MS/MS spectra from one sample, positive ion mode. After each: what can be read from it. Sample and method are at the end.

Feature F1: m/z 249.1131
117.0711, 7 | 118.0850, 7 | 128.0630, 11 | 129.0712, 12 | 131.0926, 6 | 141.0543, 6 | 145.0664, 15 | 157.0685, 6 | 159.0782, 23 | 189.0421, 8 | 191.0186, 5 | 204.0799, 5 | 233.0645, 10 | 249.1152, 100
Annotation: Losses from the precursor: C5H8O4 to 117.0711. Fragments with one fitting formula: 141.0543 C7H9O3+. Elutes at 2.5 min.

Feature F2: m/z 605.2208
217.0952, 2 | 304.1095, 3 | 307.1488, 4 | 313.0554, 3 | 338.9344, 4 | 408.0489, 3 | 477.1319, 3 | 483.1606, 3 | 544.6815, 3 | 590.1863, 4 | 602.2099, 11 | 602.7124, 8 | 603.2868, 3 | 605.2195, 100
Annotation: Tentative composition C28H38NaO13+. This scan alone may not settle the call. Elutes at 2.5 min.

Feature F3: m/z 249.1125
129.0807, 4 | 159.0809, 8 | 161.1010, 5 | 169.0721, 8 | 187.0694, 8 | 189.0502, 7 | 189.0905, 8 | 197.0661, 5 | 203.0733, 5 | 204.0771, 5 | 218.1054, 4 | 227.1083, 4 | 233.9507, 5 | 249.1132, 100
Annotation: Tentative composition C14H17O4+. Elutes at 2.6 min.

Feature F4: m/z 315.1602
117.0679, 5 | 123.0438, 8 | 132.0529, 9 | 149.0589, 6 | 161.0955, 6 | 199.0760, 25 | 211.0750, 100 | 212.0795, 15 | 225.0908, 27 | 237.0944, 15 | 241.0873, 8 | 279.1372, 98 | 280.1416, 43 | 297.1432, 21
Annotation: [M+H]+ of C19H22O4; a weak lead is Oc1ccc2cc1Oc1ccc(cc1)CCC(O)CC(O)CC2 or something close to it. Elutes at 2.6 min.
Ranked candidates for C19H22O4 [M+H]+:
- Oc1ccc2cc1Oc1ccc(cc1)CCC(O)CC(O)CC2, p=0.27
- Oc1ccc2cc1Oc1ccc(cc1)CCCCC(O)C(O)C2 (in silico), p=0.04
- Oc1ccc2cc1Oc1ccc(cc1)C(O)CCCC(O)CC2, p=0.04
- Oc1ccc2cc1Oc1ccc(cc1)C(O)CC(O)CCCC2, p=0.03
- not listed, p=0.62
Annotated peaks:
- 123.0438 C7H7O2+
- 149.0589 C9H9O2+
- 161.0955 C11H13O+
- 199.0760 C13H11O2+
- 211.0750 C14H11O2+
- 225.0908 C15H13O2+
- 279.1372 C19H19O2+

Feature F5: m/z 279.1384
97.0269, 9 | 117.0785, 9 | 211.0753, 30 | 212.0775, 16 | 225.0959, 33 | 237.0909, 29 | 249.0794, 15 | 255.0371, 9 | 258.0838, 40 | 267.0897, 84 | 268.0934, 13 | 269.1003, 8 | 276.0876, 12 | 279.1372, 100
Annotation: The ion is C19H19O2+. This scan alone may not settle the call. Some main peaks are unassigned, so the spectrum may be mixed. Elutes at 2.6 min.

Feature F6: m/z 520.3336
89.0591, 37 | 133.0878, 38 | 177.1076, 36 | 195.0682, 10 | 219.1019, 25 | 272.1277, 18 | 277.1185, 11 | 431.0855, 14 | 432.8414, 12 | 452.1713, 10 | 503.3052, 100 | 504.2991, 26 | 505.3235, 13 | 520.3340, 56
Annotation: Tentative composition C22H50NO12+. Elutes at 2.6 min.
Annotated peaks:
- 89.0591 C4H9O2+
- 195.0682 C13H9NO+•
- 219.1019 C13H15O3+
- 272.1277 C16H18NO3+
- 503.3052 C22H47O12+
- 504.2991 C21H46NO12+
- 520.3340 C22H50NO12+ (precursor)

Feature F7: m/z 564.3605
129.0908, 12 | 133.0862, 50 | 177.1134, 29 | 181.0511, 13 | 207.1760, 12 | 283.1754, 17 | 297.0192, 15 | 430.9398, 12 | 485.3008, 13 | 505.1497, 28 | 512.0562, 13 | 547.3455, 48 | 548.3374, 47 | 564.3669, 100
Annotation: Fragments with one fitting formula: 133.0862 C6H13O3+, 129.0908 C7H13O2+. Possible markers: 133.0862 (polyethylene glycol unit). Elutes at 2.7 min.

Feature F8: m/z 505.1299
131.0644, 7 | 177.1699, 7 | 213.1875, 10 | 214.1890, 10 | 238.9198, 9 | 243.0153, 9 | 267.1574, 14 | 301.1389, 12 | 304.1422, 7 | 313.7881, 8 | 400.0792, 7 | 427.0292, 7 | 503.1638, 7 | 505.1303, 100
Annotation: Tentative composition C22H26NaO12+. This scan alone may not settle the call. Elutes at 2.7 min.

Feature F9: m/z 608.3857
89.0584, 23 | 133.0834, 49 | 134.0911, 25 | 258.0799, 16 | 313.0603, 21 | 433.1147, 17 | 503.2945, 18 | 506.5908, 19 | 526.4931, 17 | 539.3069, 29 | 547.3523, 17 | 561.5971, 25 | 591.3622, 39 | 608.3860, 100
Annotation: Tentative composition C26H58NO14+. This scan alone may not settle the call. Some main peaks are unassigned, so the spectrum may be mixed. Elutes at 2.8 min.

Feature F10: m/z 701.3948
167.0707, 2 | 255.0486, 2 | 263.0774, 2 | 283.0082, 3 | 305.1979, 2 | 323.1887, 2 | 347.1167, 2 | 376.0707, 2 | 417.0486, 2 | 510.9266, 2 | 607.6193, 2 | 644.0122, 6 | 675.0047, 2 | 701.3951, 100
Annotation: Tentative composition C30H62NaO16+. This ion alone may not settle the call. Elutes at 2.9 min.

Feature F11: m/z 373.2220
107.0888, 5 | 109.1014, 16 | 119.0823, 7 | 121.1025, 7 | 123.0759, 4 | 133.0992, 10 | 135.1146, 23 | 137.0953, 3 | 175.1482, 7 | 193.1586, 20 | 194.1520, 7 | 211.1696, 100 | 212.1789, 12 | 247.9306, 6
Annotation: C19H33O7+; most likely C19H32O7 as [M+H]+. No structure assigned. This scan alone may not settle the call. Elutes at 2.9 min.
Annotated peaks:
- 109.1014 C8H13+
- 175.1482 C13H19+
- 193.1586 C13H21O+
- 211.1696 C13H23O2+

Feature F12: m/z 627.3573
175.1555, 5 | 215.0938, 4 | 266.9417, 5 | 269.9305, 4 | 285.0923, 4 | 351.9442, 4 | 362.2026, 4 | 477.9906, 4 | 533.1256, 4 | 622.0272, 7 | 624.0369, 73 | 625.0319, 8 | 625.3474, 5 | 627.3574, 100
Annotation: Tentative composition C27H56NaO14+. This ion alone may not settle the call. Elutes at 3.0 min.

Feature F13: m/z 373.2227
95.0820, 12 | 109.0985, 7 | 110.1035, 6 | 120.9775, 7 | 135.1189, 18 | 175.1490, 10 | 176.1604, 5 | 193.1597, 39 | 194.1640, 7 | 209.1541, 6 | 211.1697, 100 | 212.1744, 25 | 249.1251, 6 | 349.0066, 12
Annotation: The ion is C19H33O7+. This scan alone may not settle the call. Elutes at 3.0 min.

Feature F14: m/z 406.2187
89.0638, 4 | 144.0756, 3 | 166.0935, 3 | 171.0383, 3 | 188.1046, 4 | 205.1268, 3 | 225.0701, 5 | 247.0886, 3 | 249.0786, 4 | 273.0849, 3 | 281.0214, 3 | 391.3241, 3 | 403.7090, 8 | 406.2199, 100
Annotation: Tentative composition C20H33NNaO6+. This ion alone may not settle the call. Elutes at 3.1 min.

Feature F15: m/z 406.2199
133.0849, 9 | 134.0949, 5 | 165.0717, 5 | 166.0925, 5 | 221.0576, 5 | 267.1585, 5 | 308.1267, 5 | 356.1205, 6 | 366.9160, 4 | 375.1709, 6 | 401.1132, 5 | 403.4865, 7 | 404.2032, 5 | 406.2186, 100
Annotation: Tentative composition C20H33NNaO6+. This ion alone may not settle the call. Elutes at 3.1 min.

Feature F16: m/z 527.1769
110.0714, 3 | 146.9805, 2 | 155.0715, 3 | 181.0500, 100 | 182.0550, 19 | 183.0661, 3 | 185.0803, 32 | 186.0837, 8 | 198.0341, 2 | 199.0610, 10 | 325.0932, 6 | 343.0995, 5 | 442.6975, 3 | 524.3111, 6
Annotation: C24H31O13+; most likely C24H30O13 as [M+H]+. No structure assigned. This scan alone may not settle the call. Elutes at 3.1 min.
Ranked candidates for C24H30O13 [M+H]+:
- COc1cc(C(=O)OCC2OC(Oc3cc(OC)c(OC)c(OC)c3)C(O)C(O)C2O)cc(OC)c1O, p=0.19
- COc1cc(OC)c(OC2OC(COC(=O)c3cc(OC)c(O)c(OC)c3)C(O)C(O)C2O)c(OC)c1 (in silico), p=0.03
- not listed, p=0.78
Annotated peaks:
- 181.0500 C9H9O4+
- 185.0803 C9H13O4+

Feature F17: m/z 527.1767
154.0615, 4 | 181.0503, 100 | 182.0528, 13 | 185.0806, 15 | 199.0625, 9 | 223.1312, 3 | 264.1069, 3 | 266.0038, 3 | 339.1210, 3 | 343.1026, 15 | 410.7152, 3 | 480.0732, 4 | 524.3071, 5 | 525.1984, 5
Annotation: The ion is C24H31O13+. This scan alone may not settle the call. Elutes at 3.1 min.

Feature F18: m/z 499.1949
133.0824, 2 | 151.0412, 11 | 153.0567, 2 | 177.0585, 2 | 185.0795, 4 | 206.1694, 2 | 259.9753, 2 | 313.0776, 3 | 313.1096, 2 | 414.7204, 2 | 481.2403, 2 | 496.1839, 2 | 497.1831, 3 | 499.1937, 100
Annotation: Tentative composition C25H32NaO9+. This scan alone may not settle the call. Elutes at 3.2 min.

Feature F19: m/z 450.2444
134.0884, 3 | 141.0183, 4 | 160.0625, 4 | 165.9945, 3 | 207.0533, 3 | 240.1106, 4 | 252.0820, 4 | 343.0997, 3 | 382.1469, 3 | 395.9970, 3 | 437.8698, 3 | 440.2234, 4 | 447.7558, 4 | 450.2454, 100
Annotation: Tentative composition C22H37NNaO7+. This ion alone may not settle the call. Elutes at 3.2 min.

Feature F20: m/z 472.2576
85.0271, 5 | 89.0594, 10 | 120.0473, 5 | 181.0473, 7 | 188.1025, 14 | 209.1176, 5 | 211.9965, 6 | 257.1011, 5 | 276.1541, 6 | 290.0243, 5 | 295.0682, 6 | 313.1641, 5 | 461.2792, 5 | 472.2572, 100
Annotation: Fragments with one fitting formula: 89.0594 C4H9O2+. Possible markers: 89.0594 (polyethylene glycol unit). Elutes at 3.2 min.

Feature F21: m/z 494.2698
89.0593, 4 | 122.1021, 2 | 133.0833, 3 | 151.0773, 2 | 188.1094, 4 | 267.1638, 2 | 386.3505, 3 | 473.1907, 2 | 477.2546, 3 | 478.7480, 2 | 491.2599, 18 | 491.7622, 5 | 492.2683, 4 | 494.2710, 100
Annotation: Tentative composition C24H41NNaO8+. This ion alone may not settle the call. Elutes at 3.3 min.

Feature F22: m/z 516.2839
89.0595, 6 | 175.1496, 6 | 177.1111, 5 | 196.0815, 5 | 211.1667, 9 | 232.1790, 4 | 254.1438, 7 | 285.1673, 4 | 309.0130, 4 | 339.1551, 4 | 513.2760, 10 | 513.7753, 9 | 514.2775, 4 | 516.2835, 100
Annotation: Tentative composition C22H46NO10S+. This scan alone may not settle the call. Elutes at 3.3 min.

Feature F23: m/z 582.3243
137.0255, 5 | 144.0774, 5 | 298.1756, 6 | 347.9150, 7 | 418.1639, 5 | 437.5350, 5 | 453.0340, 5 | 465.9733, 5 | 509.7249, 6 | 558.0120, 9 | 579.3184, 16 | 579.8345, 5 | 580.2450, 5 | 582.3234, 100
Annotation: Tentative composition C28H49NNaO10+. This ion alone may not settle the call. Elutes at 3.4 min.

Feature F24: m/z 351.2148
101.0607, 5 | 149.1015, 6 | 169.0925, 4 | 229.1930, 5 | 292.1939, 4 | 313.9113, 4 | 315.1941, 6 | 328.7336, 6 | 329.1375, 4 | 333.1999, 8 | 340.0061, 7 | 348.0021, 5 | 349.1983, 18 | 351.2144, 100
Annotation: Tentative composition C20H31O5+. This scan alone may not settle the call. Elutes at 3.6 min.

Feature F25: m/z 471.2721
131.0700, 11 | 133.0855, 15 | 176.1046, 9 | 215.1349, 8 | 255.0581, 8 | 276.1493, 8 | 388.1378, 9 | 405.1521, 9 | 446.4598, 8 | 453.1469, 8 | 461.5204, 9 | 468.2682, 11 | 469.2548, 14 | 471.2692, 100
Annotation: Tentative composition C26H40NaO6+. Elutes at 3.6 min.

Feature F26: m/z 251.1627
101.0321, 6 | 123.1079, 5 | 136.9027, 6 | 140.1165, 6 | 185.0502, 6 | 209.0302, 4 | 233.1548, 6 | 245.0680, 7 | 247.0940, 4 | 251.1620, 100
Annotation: Tentative composition C13H24NaO3+. This scan alone may not settle the call. Elutes at 3.7 min.

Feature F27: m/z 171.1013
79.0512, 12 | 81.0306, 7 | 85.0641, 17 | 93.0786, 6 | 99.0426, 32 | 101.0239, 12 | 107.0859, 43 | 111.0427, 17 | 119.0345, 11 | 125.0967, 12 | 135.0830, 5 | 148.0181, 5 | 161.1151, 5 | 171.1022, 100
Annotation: The ion is C9H15O3+. This scan alone may not settle the call. Elutes at 3.9 min.

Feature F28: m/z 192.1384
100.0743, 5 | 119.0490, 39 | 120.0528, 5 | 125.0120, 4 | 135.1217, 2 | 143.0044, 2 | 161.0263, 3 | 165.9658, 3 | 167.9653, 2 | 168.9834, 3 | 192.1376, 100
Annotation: The ion is C12H18NO+. Class: Benzene and substituted derivatives. This scan alone may not settle the call. Elutes at 4.0 min.
Annotated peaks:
- 119.0490 C8H7O+
- 192.1376 C12H18NO+ (precursor)

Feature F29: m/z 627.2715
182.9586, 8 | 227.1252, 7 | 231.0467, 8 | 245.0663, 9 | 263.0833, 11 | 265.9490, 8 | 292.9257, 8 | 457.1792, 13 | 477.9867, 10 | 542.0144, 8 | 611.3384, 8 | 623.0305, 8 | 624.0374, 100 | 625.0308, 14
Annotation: Tentative composition C36H39N2O8+. This ion alone may not settle the call. Some main peaks are unassigned, so the spectrum may be mixed. Elutes at 4.9 min.
